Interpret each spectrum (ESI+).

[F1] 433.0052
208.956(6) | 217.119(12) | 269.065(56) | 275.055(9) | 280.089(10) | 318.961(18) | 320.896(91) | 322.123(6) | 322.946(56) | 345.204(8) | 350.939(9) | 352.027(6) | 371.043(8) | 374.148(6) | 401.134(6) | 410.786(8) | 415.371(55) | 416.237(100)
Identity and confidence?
Likely inorganic or metal-containing ion. This scan alone may not settle the call. Estimated probability 0.78. RT = 199 s

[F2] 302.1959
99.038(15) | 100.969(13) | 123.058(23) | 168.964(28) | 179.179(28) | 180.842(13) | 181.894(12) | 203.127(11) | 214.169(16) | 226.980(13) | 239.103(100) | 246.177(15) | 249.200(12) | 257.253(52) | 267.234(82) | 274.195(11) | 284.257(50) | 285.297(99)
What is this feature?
Ion formula probably C15H28NO5+. Some main peaks are unassigned, so the spectrum may be mixed. RT = 280 s

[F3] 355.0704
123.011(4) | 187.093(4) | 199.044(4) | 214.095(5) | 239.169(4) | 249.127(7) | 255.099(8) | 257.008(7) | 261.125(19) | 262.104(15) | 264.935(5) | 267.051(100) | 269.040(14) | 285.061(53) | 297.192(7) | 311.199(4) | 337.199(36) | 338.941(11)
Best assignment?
Likely siloxane background ion. This scan alone may not settle the call. Estimated probability 0.93. RT = 217 s

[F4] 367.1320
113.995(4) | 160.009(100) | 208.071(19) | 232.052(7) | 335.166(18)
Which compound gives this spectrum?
[M+H]+ of C17H22N2O5S; best candidate, uncertain: COC(=O)C(NC(=O)Cc1ccccc1)C1NC(C(=O)O)C(C)(C)S1. This scan alone may not settle the call. Estimated probability 0.67. RT = 231 s.
Ranked candidates for C17H22N2O5S [M+H]+: COC(=O)C(NC(=O)Cc1ccccc1)C1NC(C(=O)O)C(C)(C)S1 67% | something else 33%

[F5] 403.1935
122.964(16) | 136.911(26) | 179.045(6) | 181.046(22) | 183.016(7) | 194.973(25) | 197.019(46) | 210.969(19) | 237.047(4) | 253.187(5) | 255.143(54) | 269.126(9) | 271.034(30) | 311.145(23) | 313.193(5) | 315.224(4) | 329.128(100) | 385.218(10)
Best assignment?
Ion formula probably C17H32NaO9+. This scan alone may not settle the call. Some main peaks are unassigned, so the spectrum may be mixed. RT = 261 s

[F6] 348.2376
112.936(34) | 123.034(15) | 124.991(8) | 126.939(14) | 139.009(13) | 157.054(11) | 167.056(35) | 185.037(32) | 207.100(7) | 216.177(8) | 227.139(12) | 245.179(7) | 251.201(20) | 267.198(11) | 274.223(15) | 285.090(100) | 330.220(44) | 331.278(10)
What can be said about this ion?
Ion formula C17H34NO6+; adduct and structure open. This scan alone may not settle the call. Some main peaks are unassigned, so the spectrum may be mixed. RT = 285 s

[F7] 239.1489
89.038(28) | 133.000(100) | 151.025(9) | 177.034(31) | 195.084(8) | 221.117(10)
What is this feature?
Ion formula C10H23O6+; adduct and structure open. This scan alone may not settle the call. Some main peaks are unassigned, so the spectrum may be mixed. RT = 230 s

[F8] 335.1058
155.932(7) | 160.018(100) | 169.066(7) "C12H9O+" | 176.095(61) "C10H12N2O+•" | 203.043(39) | 204.130(10) | 208.182(4) | 215.180(6) | 216.112(4) | 217.068(65) "C13H13OS+" | 231.015(4) | 233.172(5) | 247.172(5) | 249.022(7) "C12H9O4S+" | 269.298(4) | 290.885(4) | 303.179(11) | 317.176(49)
What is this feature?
Ion formula probably C16H19N2O4S+. Estimated probability 0.83. RT = 232 s

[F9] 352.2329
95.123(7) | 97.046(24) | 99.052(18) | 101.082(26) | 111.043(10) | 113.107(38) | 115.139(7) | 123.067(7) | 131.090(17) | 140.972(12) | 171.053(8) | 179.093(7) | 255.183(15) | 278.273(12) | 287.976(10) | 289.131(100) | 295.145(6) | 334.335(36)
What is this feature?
Ion formula C16H34NO7+; adduct and structure open. This scan alone may not settle the call. Some main peaks are unassigned, so the spectrum may be mixed. RT = 265 s

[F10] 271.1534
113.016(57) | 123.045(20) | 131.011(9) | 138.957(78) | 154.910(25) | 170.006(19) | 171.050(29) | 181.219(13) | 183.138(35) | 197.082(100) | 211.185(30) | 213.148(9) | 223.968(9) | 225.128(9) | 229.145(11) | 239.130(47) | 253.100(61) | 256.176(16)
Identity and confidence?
Ion formula probably C14H23O5+. Some main peaks are unassigned, so the spectrum may be mixed. RT = 269 s

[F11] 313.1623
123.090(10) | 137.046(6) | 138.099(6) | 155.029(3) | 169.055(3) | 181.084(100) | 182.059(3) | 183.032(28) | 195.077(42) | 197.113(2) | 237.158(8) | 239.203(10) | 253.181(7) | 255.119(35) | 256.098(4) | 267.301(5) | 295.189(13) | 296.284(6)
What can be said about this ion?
Ion formula probably C14H26NaO6+. This scan alone may not settle the call. RT = 243 s

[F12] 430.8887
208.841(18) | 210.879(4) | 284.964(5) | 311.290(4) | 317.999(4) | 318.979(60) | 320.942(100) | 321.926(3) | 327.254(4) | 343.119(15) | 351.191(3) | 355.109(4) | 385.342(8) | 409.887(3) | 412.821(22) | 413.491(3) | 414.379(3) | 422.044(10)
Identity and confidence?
Likely inorganic or metal-containing ion. This scan alone may not settle the call. Estimated probability 0.78. RT = 218 s

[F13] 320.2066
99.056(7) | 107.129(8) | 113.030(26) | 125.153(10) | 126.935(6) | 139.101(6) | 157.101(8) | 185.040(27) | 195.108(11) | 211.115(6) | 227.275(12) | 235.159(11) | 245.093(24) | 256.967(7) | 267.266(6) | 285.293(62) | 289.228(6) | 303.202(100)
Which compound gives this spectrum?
Ion formula probably C15H30NO6+. This scan alone may not settle the call. Some main peaks are unassigned, so the spectrum may be mixed. RT = 262 s

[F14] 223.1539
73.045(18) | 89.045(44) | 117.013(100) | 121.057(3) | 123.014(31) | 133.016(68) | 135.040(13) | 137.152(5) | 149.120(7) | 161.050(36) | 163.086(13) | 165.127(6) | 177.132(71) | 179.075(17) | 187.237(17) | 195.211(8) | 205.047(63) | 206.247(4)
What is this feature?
Ion formula C10H23O5+; adduct and structure open. This scan alone may not settle the call. Some main peaks are unassigned, so the spectrum may be mixed. RT = 235 s

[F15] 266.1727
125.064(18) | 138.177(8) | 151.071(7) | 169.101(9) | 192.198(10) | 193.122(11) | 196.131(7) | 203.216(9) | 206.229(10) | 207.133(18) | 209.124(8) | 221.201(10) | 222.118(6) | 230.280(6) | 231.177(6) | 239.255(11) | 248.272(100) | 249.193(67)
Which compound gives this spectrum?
Ion formula probably C13H25NNaO3+. This ion alone may not settle the call. Some main peaks are unassigned, so the spectrum may be mixed. RT = 250 s

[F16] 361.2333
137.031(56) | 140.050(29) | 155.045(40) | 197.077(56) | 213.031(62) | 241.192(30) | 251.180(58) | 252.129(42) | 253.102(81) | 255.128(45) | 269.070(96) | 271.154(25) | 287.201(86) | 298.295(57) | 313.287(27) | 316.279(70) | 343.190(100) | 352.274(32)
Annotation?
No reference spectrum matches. No confident formula. Fragments with one fitting formula: 155.045 C6H7N2O3+, 140.050 C10H6N+. RT = 287 s

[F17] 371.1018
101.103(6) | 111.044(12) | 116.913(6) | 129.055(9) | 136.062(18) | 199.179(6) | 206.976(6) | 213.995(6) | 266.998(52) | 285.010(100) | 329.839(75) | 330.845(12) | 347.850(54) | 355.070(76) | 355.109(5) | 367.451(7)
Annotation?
Likely siloxane background ion. Estimated probability 0.95. RT = 214 s

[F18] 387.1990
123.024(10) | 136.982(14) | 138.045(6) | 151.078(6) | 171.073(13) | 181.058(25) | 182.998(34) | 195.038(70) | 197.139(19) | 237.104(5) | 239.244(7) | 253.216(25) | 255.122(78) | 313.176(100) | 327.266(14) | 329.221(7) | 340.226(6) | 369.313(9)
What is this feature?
Ion formula probably C17H32NaO8+. This scan alone may not settle the call. Some main peaks are unassigned, so the spectrum may be mixed. RT = 239 s

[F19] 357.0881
181.010(18) | 181.960(20) | 197.983(100) "C5H5NNaO4S+" | 239.046(8) "C8H12N2NaO3S+" | 253.108(6) | 313.107(18) | 329.181(2)
Best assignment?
[M+Na]+ of C16H18N2O4S; probably Penicillin G, CC1(C)SC2C(NC(=O)Cc3ccccc3)C(=O)N2C1C(=O)O or a near isomer. Class: Peptidomimetics. This scan alone may not settle the call. Estimated probability 0.82. RT = 222 s.
Ranked candidates for C16H18N2O4S [M+Na]+: Penicillin G, CC1(C)SC2C(NC(=O)Cc3ccccc3)C(=O)N2C1C(=O)O 82% | something else 18%

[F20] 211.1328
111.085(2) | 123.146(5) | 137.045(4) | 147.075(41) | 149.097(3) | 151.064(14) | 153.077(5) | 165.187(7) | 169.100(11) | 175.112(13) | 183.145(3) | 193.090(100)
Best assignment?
Ion formula C12H19O3+; adduct and structure open. This scan alone may not settle the call. Some main peaks are unassigned, so the spectrum may be mixed. RT = 259 s

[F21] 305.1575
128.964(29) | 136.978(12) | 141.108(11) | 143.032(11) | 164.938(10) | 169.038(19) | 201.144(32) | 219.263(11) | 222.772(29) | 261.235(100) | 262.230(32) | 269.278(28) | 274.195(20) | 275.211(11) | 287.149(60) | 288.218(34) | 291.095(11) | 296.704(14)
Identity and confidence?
Ion formula probably C12H26NaO7+. This ion alone may not settle the call. Some main peaks are unassigned, so the spectrum may be mixed. RT = 200 s

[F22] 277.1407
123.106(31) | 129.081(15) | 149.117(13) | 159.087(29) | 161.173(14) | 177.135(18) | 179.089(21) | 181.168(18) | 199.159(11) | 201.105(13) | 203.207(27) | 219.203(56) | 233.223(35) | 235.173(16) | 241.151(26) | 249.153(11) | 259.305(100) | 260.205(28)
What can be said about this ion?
Ion formula probably C14H22NaO4+. This scan alone may not settle the call. Some main peaks are unassigned, so the spectrum may be mixed. RT = 270 s

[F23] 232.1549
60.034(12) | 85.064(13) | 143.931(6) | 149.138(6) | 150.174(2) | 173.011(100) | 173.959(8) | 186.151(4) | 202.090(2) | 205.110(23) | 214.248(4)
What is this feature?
Ion formula probably C11H22NO4+. This scan alone may not settle the call. Some main peaks are unassigned, so the spectrum may be mixed. RT = 206 s

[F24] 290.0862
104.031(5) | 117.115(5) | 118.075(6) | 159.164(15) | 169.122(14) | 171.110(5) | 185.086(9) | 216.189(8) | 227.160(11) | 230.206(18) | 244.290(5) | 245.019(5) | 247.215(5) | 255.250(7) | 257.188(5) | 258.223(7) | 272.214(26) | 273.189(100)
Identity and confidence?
Ion formula probably C10H13N5NaO4+. This ion alone may not settle the call. Some main peaks are unassigned, so the spectrum may be mixed. RT = 227 s

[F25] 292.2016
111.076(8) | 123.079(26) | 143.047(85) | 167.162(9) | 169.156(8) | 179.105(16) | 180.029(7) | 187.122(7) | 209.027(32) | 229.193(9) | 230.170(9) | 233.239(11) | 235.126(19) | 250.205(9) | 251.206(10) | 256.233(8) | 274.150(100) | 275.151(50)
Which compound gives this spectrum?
Ion formula probably C16H26N3O2+. This scan alone may not settle the call. RT = 278 s

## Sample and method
Source: Homo sapiens
MS platform: LTQ Orbitrap Velos
Treatment: MERS-CoV delta4b mutant infection
Time: 0 hours
Material: Calu-3 2B4 cells
Method: lipidomics, positive mode
Title: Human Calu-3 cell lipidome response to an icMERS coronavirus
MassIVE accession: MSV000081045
